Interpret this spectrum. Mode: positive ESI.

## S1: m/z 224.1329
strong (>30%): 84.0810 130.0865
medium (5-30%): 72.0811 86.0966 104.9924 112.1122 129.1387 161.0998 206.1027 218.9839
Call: Low-mass fragments fit 86.0966 C5H12N+, 72.0811 C4H10N+. Formula candidates: C9H22NO3S+ (score 0.12, explains 66%). Eluted at 0.3 min.

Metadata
Sample origin: Mus musculus
Instrument: Q Exactive
Run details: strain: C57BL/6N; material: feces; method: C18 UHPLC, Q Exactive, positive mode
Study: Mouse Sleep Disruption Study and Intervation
Tags: Sleep Disruption
Repository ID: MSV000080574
